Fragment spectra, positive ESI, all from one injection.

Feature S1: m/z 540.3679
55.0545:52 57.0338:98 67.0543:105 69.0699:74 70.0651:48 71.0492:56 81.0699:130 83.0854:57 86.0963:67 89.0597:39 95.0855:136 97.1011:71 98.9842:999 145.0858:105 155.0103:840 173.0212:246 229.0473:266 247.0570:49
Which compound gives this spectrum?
Tentative composition C33H50NO5+. The call may need more than this one scan. Much of the strong signal is not assigned to this ion. Retention time: 8.7 min.

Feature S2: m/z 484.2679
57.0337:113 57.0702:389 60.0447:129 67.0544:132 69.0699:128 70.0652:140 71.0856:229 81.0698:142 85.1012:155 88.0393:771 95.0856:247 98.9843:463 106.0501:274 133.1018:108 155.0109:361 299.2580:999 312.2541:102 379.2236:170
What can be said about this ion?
Fragments: 299.2580 C18H35O3+, 98.9843 H4O4P+, 88.0393 C3H6NO2+. Tentatively the lipid LPS 15:0 (C21H42NO9P, [M+H]+). (p = 0.60). Retention time: 8.7 min.

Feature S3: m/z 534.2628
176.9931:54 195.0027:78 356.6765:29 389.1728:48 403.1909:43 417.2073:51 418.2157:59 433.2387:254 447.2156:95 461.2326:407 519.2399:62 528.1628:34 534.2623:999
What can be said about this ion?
Ranked ion formulas (unconfirmed): C27H40N3O6S+ (score 0.13, explains 83%). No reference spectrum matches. Retention time: 8.8 min.

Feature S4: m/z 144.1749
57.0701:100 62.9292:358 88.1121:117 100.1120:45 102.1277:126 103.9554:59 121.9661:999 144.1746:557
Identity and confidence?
Neutral losses: C3H6 to 102.1277, C4H8 to 88.1121. Tentative composition C9H22N+. Much of the strong signal is not assigned to this ion. Retention time: 8.7 min.

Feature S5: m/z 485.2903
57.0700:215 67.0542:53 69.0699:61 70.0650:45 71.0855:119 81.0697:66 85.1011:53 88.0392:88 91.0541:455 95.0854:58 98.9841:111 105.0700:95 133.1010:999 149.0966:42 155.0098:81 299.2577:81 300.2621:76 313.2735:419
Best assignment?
Peaks explained: 133.1010 C10H13+, 91.0541 C7H7+. Tentatively the lipid LPG 16:0 (C22H45O9P, [M+H]+). (p = 0.63). Retention time: 8.7 min.

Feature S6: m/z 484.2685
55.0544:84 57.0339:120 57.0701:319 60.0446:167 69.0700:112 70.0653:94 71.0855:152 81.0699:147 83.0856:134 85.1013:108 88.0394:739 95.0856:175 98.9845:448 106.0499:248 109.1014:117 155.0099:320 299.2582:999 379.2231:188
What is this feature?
Tentatively the lipid LPS 15:0 (C21H42NO9P, [M+H]+). (p = 0.60). Retention time: 8.8 min.

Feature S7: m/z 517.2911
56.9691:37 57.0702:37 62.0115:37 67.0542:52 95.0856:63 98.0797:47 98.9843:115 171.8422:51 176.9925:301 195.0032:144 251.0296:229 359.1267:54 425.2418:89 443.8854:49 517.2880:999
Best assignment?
Assigned ions: 251.0296 C6H13NaO7P+, 195.0032 C3H9NaO6P+, 176.9925 C3H7NaO5P+. Tentatively the lipid LPG O-18:2 (C24H47O8P, [M+Na]+). (p = 0.63). Retention time: 8.7 min.

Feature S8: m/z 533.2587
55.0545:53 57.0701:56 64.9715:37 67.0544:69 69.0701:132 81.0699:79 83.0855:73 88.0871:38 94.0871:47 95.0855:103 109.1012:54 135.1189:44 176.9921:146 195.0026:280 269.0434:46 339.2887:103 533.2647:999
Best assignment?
By mass alone: 109.1012 C8H13+, 95.0855 C7H11+, 83.0855 C6H11+, 81.0699 C6H9+, 69.0701 C5H9+, 67.0544 C5H7+, 57.0701 C4H9+, 55.0545 C4H7+. Formula: undetermined. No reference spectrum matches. Retention time: 8.8 min.

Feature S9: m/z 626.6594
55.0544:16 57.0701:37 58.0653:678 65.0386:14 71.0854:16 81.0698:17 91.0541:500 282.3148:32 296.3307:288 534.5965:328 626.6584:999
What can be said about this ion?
Fragments: 534.5965 C37H76N+, 296.3307 C20H42N+, 282.3148 C19H40N+, 91.0541 C7H7+, 58.0653 C3H8N+, 57.0701 C4H9+. Tentatively benzyl-methyl-dioctadecylazanium, CCCCCCCCCCCCCCCCCC[N+](C)(CCCCCCCCCCCCCCCCCC)Cc1ccccc1 or a related isomer (C44H84N, [M]+). (p = 0.67). Retention time: 8.8 min.
Chance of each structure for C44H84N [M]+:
  benzyl-methyl-dioctadecylazanium, CCCCCCCCCCCCCCCCCC[N+](C)(CCCCCCCCCCCCCCCCCC)Cc1ccccc1 67%
  none of these 33%

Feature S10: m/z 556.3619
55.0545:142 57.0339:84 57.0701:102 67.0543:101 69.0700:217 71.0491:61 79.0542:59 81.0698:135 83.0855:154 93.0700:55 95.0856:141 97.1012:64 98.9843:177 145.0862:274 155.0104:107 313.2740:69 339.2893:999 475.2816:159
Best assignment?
Fragments: 475.2816 C24H44O7P+, 339.2893 C21H39O3+, 145.0862 C7H13O3+, 98.9843 H4O4P+, 83.0855 C6H11+, 69.0700 C5H9+. Likely the lipid LPG 20:1 (C26H51O9P, [M+NH4]+). (p = 0.77). Retention time: 8.8 min.

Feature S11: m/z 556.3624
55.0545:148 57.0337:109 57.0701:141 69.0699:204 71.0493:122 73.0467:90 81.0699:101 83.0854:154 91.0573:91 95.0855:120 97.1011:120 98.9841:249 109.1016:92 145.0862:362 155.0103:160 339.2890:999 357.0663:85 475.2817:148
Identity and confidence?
Likely the lipid LPG 20:1 (C26H51O9P, [M+NH4]+). (p = 0.76). Retention time: 8.7 min.

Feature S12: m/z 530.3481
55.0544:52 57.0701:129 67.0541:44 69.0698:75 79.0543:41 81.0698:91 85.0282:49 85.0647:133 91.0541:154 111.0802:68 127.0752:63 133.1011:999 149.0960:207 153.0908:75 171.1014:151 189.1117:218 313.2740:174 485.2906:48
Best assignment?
Likely formula C31H44O6 ([M+NH4]+, ion C31H48NO6+). (p = 0.89). Retention time: 8.7 min.

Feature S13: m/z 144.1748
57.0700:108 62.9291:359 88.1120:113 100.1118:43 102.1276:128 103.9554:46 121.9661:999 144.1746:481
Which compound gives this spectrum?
Neutral losses: C3H6 to 102.1276, C4H8 to 88.1120. Tentative composition C9H22N+. Much of the strong signal is not assigned to this ion. Retention time: 8.8 min.

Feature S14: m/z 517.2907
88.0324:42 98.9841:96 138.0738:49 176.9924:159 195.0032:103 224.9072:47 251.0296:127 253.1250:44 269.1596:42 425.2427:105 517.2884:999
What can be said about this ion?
Tentatively the lipid LPG O-18:2 (C24H47O8P, [M+Na]+). (p = 0.63). Retention time: 8.8 min.

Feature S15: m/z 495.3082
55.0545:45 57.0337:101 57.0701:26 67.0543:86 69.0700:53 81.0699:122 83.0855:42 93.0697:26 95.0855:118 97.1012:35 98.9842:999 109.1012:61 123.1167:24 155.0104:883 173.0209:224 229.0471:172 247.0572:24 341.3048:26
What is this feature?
Likely formula C24H47O8P ([M+H]+, ion C24H48O8P+). Likely class: Glycerophospholipids. (p = 0.99). Retention time: 8.8 min.

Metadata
Source: Mus musculus
Instrument: Q Exactive
Study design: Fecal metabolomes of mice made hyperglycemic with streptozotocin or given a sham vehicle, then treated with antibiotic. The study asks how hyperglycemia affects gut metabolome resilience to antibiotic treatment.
Method: Q Exactive
Material: feces
Strain: C57BL/6J
Project: Hyperglycemic Gut Antibiotic Resilience
